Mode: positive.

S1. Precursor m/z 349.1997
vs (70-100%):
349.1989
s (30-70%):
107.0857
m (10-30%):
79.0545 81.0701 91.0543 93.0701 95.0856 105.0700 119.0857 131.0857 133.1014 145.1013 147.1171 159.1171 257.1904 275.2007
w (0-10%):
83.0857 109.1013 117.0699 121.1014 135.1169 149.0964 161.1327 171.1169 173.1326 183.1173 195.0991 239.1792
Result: C18H30NaO5+; most likely C18H30O5 as [M+Na]+. No structure assigned. (p = 0.80). Eluted at 10.5 min.
Fragment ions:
- 79.0545 C6H7+
- 81.0701 C6H9+
- 83.0857 C6H11+
- 91.0543 C7H7+
- 93.0701 C7H9+
- 95.0856 C7H11+
- 105.0700 C8H9+
- 107.0857 C8H11+
- 109.1013 C8H13+
- 117.0699 C9H9+
- 119.0857 C9H11+
- 121.1014 C9H13+
- 131.0857 C10H11+
- 133.1014 C10H13+
- 135.1169 C10H15+
- 145.1013 C11H13+
- 147.1171 C11H15+
- 149.0964 C10H13O+
- 159.1171 C12H15+
- 161.1327 C12H17+
- 171.1169 C13H15+
- 173.1326 C13H17+
- 183.1173 C14H15+
- 195.0991 C9H16NaO3+
- 257.1904 C18H25O+ (loss of H5NaO4)
- 275.2007 C18H27O2+ (loss of H3NaO3)
- 349.1989 C18H30NaO5+ precursor

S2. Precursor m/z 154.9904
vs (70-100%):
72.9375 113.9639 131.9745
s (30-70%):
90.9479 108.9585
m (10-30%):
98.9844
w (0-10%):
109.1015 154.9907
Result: Reads as inorganic or metal-containing ion. (p = 0.80). Eluted at 10.4 min.

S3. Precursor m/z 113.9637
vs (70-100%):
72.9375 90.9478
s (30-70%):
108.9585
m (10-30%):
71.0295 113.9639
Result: Probably not a sample metabolite as such: iron adduct ion, FeC2H4NO+. (p = 0.97). Eluted at 9.9 min.

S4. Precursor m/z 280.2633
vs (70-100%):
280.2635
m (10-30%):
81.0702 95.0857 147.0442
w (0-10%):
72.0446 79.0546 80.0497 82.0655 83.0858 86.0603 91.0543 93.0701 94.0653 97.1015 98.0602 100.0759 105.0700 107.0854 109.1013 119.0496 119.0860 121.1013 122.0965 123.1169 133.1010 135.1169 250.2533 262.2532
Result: Ion formula probably C18H34NO+. (p = 0.85). Eluted at 9.9 min.
Fragment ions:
- 72.0446 C3H6NO+
- 79.0546 C6H7+
- 80.0497 C5H6N+
- 81.0702 C6H9+
- 82.0655 C5H8N+
- 83.0858 C6H11+
- 86.0603 C4H8NO+
- 91.0543 C7H7+
- 93.0701 C7H9+
- 94.0653 C6H8N+
- 95.0857 C7H11+
- 97.1015 C7H13+
- 98.0602 C5H8NO+
- 100.0759 C5H10NO+
- 105.0700 C8H9+
- 107.0854 C8H11+
- 109.1013 C8H13+
- 119.0860 C9H11+
- 121.1013 C9H13+
- 122.0965 C8H12N+
- 123.1169 C9H15+
- 133.1010 C10H13+
- 135.1169 C10H15+
- 250.2533 C17H32N+ (loss of CH2O)
- 262.2532 C18H32N+ (loss of H2O)
- 280.2635 C18H34NO+ precursor

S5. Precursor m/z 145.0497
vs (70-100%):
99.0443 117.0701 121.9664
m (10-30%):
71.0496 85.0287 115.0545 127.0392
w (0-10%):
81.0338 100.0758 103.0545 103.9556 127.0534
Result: The ion is C6H9O4+. Eluted at 10.3 min.

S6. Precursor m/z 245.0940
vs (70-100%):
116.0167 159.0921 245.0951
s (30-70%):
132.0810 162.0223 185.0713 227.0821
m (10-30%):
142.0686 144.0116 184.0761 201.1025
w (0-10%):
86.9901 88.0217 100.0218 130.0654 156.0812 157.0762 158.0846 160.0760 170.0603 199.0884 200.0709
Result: By mass alone: 159.0921 C10H11N2+, 157.0762 C10H9N2+, 132.0810 C9H10N+, 130.0654 C9H8N+. No formula scored well. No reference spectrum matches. Eluted at 10.1 min.

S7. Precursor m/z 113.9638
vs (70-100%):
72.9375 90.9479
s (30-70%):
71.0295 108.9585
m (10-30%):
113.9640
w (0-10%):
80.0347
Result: Probably not a sample metabolite as such: iron adduct ion, FeC2H4NO+. (p = 0.97). Eluted at 10.5 min.

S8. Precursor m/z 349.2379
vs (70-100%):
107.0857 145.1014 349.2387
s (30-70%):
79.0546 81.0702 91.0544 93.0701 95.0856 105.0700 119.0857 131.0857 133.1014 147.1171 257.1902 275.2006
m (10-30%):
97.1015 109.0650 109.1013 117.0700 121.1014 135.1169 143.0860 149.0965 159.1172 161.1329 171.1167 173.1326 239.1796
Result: A weak lead: MG 18:4;O, C21H34O5, [M+H-H2O]+. (p = 0.58). Eluted at 10.4 min.
Fragment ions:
- 79.0546 C6H7+
- 81.0702 C6H9+
- 91.0544 C7H7+
- 93.0701 C7H9+
- 95.0856 C7H11+
- 97.1015 C7H13+
- 105.0700 C8H9+
- 107.0857 C8H11+
- 109.0650 C7H9O+
- 109.1013 C8H13+
- 117.0700 C9H9+
- 119.0857 C9H11+
- 121.1014 C9H13+
- 131.0857 C10H11+
- 133.1014 C10H13+
- 135.1169 C10H15+
- 143.0860 C11H11+
- 145.1014 C11H13+
- 147.1171 C11H15+
- 149.0965 C10H13O+
- 159.1172 C12H15+
- 161.1329 C12H17+
- 171.1167 C13H15+
- 173.1326 C13H17+
- 239.1796 C18H23+
- 257.1902 C18H25O+ (loss of C3H8O3)
- 275.2006 C18H27O2+ (loss of C3H6O2)
- 349.2387 C21H33O4+ precursor

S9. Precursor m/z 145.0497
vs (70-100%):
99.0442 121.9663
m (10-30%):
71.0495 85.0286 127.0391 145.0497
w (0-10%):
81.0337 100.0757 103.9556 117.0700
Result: The ion is C6H9O4+. (p = 1.00). Eluted at 10.8 min.
Fragment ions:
- 71.0495 C4H7O+ (loss of C2H2O3)
- 81.0337 C5H5O+ (loss of CH2O2 + H2O)
- 85.0286 C4H5O2+ (loss of C2H4O2)
- 99.0442 C5H7O2+ (loss of CH2O2)
- 127.0391 C6H7O3+ (loss of H2O)
- 145.0497 C6H9O4+ precursor

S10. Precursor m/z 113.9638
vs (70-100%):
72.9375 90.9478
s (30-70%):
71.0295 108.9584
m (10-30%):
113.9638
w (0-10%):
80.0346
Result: Probably not a sample metabolite as such: iron adduct ion, FeC2H4NO+. (p = 0.97). Eluted at 10.8 min.

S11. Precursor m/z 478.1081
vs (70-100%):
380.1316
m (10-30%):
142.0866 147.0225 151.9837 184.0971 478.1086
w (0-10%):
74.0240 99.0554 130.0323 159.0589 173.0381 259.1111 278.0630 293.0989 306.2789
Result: Mass differences fit H3PO4 to 380.1316. By mass alone: 142.0866 C7H12NO2+, 99.0554 C4H7N2O+. No formula scored well. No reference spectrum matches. Eluted at 10.1 min.

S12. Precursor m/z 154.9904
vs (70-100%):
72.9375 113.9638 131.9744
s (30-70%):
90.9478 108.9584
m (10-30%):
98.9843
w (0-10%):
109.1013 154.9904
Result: Reads as inorganic or metal-containing ion. (p = 0.80). Eluted at 10.0 min.

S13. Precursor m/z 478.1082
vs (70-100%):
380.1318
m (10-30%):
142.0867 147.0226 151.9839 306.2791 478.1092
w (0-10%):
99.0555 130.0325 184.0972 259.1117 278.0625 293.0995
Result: Mass differences fit H3PO4 to 380.1318. By mass alone: 142.0867 C7H12NO2+, 99.0555 C4H7N2O+. No formula scored well. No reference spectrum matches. Eluted at 10.3 min.

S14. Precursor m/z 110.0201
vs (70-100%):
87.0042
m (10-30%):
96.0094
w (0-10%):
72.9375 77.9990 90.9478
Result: Probably not a sample metabolite as such: magnesium adduct ion, MgC2H4N3O+. (p = 0.92). Eluted at 10.1 min.

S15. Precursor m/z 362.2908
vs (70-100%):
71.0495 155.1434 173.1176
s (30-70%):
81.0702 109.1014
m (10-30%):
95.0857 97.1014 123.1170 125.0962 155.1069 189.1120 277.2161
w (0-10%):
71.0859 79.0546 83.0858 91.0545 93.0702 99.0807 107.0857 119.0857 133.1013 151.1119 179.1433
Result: A weak lead: FA 19:1;O3, C19H36O5, [M+NH4]+. (p = 0.64). Eluted at 10.6 min.
Fragment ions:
- 71.0495 C4H7O+
- 71.0859 C5H11+
- 79.0546 C6H7+
- 81.0702 C6H9+
- 83.0858 C6H11+
- 91.0545 C7H7+
- 93.0702 C7H9+
- 95.0857 C7H11+
- 97.1014 C7H13+
- 99.0807 C6H11O+
- 107.0857 C8H11+
- 109.1014 C8H13+
- 119.0857 C9H11+
- 123.1170 C9H15+
- 125.0962 C8H13O+
- 133.1013 C10H13+
- 151.1119 C10H15O+
- 155.1069 C9H15O2+
- 155.1434 C10H19O+
- 173.1176 C9H17O3+
- 179.1433 C12H19O+
- 189.1120 C9H17O4+
- 277.2161 C18H29O2+ (loss of CH11NO3)

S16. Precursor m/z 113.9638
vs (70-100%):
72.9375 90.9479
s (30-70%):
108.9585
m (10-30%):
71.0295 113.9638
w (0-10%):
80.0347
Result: Probably not a sample metabolite as such: iron adduct ion, FeC2H4NO+. (p = 0.97). Eluted at 10.1 min.

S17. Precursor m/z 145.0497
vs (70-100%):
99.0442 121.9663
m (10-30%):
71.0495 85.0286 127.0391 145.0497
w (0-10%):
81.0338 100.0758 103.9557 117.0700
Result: The ion is C6H9O4+. (p = 1.00). Eluted at 10.6 min.
Fragment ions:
- 71.0495 C4H7O+ (loss of C2H2O3)
- 81.0338 C5H5O+ (loss of CH2O2 + H2O)
- 85.0286 C4H5O2+ (loss of C2H4O2)
- 99.0442 C5H7O2+ (loss of CH2O2)
- 127.0391 C6H7O3+ (loss of H2O)
- 145.0497 C6H9O4+ precursor

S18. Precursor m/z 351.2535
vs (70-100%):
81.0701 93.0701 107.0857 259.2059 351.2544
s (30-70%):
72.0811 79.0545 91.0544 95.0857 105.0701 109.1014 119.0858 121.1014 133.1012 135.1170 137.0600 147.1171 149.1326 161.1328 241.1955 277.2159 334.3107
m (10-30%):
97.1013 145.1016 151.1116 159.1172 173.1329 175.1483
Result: C21H35O4+; most likely C21H34O4 as [M+H]+. No structure assigned. (p = 0.90). Eluted at 10.2 min.
Fragment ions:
- 79.0545 C6H7+
- 81.0701 C6H9+
- 91.0544 C7H7+
- 93.0701 C7H9+
- 95.0857 C7H11+
- 97.1013 C7H13+
- 105.0701 C8H9+
- 107.0857 C8H11+
- 109.1014 C8H13+
- 119.0858 C9H11+
- 121.1014 C9H13+
- 133.1012 C10H13+
- 135.1170 C10H15+
- 137.0600 C8H9O2+
- 145.1016 C11H13+
- 147.1171 C11H15+
- 149.1326 C11H17+
- 151.1116 C10H15O+
- 159.1172 C12H15+
- 161.1328 C12H17+
- 173.1329 C13H17+
- 175.1483 C13H19+
- 241.1955 C18H25+
- 259.2059 C18H27O+ (loss of C3H8O3)
- 277.2159 C18H29O2+ (loss of C3H6O2)
- 351.2544 C21H35O4+ precursor

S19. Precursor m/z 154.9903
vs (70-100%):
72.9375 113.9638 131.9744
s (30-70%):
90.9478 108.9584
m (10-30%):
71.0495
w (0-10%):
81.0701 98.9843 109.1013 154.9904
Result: Reads as inorganic or metal-containing ion. (p = 0.80). Eluted at 10.6 min.

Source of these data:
Source given for the study: Solanum lycopersicum
Mass spectrometer: Q Exactive
Run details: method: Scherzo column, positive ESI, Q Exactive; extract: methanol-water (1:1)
Study: Tomato Endophyte Positive Mode
Repository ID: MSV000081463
